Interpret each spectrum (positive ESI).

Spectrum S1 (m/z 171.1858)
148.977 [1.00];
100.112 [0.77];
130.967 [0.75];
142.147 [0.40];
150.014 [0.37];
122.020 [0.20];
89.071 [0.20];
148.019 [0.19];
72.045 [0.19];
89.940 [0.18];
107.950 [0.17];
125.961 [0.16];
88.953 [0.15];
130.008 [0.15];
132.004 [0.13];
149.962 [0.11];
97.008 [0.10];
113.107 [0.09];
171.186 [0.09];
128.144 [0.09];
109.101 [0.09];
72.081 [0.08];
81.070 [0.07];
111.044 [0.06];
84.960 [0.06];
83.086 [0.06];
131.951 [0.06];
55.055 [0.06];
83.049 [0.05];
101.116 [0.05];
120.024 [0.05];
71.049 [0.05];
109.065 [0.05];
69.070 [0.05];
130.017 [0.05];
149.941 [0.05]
Likely formula C10H22N2 ([M+H]+, ion C10H23N2+). Some main peaks are unassigned, so the spectrum may be mixed. Retention time: 2.0 min.

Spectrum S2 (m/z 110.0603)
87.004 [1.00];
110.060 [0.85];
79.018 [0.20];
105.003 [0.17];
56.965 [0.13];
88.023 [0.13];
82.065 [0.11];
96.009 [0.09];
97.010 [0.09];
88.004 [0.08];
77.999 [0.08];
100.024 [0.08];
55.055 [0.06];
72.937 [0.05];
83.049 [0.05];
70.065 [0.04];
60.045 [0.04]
Composition C6H8NO+; not identified further. This scan alone may not settle the call. Some main peaks are unassigned, so the spectrum may be mixed. Retention time: 2.1 min.

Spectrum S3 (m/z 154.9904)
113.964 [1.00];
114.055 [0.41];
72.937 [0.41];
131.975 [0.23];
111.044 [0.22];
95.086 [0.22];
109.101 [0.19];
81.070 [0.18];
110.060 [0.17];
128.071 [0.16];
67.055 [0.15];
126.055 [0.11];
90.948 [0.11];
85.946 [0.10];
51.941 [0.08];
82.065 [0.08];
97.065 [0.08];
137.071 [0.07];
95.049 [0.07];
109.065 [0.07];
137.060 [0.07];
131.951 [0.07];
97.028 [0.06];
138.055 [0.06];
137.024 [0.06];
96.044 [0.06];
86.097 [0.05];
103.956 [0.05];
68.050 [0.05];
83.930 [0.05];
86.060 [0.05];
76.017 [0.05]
Probably not a sample metabolite as such: iron adduct ion, FeC4H7N2O+. Retention time: 2.1 min.

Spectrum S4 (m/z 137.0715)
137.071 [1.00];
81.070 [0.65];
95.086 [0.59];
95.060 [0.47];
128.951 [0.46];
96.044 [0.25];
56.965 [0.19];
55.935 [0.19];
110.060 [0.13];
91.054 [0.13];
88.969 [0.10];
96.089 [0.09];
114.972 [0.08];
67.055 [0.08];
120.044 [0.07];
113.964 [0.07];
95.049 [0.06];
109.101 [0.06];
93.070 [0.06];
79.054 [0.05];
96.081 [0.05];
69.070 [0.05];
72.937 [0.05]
Composition C7H9N2O+; not identified further. Retention time: 2.1 min.

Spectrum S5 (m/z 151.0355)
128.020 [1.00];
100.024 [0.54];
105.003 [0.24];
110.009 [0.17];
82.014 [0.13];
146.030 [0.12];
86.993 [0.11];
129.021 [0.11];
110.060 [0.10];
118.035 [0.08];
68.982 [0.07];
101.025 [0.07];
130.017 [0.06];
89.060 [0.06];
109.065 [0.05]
Probably not a sample metabolite as such: magnesium adduct ion, MgC5H7N2O2+. Retention time: 2.2 min.

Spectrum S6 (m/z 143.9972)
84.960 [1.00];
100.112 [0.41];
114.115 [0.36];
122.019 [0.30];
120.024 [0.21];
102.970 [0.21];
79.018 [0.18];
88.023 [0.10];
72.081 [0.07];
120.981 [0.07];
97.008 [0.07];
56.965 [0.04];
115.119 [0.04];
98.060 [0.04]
Small ions: 79.018 C5H3O+. Retention time: 2.2 min.

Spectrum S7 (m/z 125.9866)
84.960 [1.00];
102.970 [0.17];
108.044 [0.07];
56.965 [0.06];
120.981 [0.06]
Probably not a sample metabolite as such: calcium adduct ion, CaC3H4NO2+. Retention time: 2.2 min.

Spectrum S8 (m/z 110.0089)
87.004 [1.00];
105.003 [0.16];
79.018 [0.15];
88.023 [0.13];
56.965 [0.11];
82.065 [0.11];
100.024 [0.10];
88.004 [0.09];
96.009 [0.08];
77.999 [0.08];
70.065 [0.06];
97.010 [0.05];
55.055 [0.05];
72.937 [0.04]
Probably not a sample metabolite as such: magnesium adduct ion, MgC3H4NO2+. Retention time: 2.2 min.

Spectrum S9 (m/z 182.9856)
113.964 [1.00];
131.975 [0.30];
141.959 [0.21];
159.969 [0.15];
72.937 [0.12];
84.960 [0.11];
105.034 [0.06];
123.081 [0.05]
Likely inorganic or metal-containing ion. Retention time: 2.2 min.

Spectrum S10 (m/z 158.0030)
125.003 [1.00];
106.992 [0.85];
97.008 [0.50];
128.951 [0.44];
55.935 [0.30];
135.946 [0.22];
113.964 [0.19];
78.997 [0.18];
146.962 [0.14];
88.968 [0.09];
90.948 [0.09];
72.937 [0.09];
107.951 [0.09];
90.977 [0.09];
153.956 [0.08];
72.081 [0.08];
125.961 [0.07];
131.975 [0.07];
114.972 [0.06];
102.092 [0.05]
Probably not a sample metabolite as such: iron adduct ion, FeC5H10O2+. This scan alone may not settle the call. Retention time: 2.2 min.

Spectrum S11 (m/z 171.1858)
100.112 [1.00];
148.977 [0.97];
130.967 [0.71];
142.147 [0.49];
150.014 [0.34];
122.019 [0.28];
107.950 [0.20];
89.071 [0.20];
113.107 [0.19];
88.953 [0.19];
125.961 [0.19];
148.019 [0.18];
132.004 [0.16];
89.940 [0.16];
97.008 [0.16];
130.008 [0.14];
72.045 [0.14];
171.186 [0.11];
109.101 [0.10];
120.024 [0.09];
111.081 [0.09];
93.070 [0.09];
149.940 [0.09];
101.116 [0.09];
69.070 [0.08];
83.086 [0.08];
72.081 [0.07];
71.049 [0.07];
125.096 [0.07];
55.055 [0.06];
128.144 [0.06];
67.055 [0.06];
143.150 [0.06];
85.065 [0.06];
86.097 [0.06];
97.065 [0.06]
Composition C10H23N2+; not identified further. This scan alone may not settle the call. Some main peaks are unassigned, so the spectrum may be mixed. Retention time: 2.2 min.

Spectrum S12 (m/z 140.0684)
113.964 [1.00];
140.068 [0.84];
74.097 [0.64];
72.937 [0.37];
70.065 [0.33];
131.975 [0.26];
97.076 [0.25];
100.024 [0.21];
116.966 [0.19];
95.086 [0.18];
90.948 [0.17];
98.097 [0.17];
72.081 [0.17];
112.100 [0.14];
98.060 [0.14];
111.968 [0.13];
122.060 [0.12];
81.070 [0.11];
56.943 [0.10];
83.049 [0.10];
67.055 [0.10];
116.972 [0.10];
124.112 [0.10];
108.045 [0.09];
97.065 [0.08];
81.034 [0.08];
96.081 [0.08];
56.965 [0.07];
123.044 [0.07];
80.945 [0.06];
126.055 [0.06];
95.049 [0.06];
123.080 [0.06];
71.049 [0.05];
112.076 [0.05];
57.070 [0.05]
Small ions: 98.060 C5H8NO+, 72.081 C4H10N+, 71.049 C4H7O+, 70.065 C4H8N+. Commonly read as 70.065 (proline immonium), though other structures fit. Retention time: 2.2 min.

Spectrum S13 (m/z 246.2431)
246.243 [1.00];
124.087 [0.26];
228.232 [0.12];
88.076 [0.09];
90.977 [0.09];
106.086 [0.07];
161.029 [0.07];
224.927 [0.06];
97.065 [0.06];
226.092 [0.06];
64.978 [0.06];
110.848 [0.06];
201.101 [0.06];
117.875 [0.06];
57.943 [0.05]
Tentative composition C14H32NO2+. Retention time: 2.2 min.

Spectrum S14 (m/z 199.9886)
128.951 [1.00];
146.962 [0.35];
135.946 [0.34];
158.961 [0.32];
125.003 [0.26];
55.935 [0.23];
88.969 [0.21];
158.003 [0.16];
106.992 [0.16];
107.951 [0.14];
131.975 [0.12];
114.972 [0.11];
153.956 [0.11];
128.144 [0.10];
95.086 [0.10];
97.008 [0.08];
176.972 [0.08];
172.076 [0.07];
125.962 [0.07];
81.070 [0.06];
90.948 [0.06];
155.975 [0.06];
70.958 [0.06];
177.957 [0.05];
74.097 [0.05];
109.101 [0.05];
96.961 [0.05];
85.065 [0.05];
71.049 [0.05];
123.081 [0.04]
Likely inorganic or metal-containing ion. Retention time: 2.3 min.

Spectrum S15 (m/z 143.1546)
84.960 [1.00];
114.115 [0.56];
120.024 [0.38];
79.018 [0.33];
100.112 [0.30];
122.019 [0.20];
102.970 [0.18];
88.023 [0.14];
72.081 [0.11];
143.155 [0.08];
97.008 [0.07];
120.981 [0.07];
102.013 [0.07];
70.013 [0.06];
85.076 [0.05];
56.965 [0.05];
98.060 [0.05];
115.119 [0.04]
Likely formula C8H18N2 ([M+H]+, ion C8H19N2+). Some main peaks are unassigned, so the spectrum may be mixed. Retention time: 2.3 min.

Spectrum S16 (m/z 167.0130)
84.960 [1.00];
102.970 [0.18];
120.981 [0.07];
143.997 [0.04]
Likely inorganic or metal-containing ion. Retention time: 2.3 min.

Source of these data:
MS platform: Q Exactive
Run type: blank
Title: Mono-Colonized GF Reporter Mice
